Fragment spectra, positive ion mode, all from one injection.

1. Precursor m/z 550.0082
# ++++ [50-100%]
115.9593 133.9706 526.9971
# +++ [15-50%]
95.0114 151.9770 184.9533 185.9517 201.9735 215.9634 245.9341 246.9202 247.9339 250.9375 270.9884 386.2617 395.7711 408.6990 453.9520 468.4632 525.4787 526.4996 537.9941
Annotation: Likely inorganic or metal-containing ion. Retention time: 776 s.

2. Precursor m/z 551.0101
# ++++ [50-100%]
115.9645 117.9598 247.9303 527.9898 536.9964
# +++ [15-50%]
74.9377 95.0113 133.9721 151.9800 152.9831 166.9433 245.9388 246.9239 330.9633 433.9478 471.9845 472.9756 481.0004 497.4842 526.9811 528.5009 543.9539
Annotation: Likely inorganic or metal-containing ion. Retention time: 770 s.

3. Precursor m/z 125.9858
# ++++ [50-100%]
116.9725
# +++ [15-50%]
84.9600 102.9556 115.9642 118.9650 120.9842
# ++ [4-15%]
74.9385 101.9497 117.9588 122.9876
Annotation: Likely inorganic or metal-containing ion. A better scan would help confirm this. Retention time: 770 s.

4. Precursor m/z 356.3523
# ++++ [50-100%]
338.3416 [C22H44NO+]
# ++ [4-15%]
74.9377 92.8752 104.0339 107.0871 121.0964 125.0844 151.0846 165.1671 170.1567 177.1657 212.1911 241.2428 275.2792 279.2664 283.1437 294.2806 [C19H36NO+] 295.2275 331.3090 338.3064 339.2329 339.3457
Annotation: Likely formula C22H45NO2 ([M+H]+, ion C22H46NO2+). Retention time: 721 s.

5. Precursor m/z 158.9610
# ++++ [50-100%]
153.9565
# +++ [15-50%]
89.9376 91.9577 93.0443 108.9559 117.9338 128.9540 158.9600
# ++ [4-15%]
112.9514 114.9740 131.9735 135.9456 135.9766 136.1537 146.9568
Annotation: Likely inorganic or metal-containing ion. Retention time: 760 s.

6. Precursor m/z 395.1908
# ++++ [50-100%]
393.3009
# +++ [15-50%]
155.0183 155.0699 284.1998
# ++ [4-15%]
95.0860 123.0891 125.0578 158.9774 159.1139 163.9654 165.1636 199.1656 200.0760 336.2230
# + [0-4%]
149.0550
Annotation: Small ions: 165.1636 C12H21+, 95.0860 C7H11+. Retention time: 695 s.

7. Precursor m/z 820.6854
# ++++ [50-100%]
283.2635 [C18H35O2+]
# +++ [15-50%]
284.2649 820.6810 [C46H94NO10+ (precursor)]
# ++ [4-15%]
255.2319 [C16H31O2+] 311.2953 [C20H39O2+]
Annotation: Tentative composition C46H94NO10+. Retention time: 713 s.
Possible structures for C46H90O10 [M+NH4]+ (probability): CCCCCCCCCCCCCCCC(=O)OCCOCCOCCOCCOCCOCCOCCOC(=O)CCCCCCCCCCCCCCC, p=33% | none of these, p=67%

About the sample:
Organism or sample type: Homo sapiens
MS platform: maXis
Preparation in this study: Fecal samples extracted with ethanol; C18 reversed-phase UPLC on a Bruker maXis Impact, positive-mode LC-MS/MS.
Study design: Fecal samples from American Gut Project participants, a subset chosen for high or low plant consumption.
Sample metadata: extract: ethanol; method: C18 RP-UPLC, Bruker maXis Impact, positive mode; material: feces
Data set: AGP high/low plant consumption subset
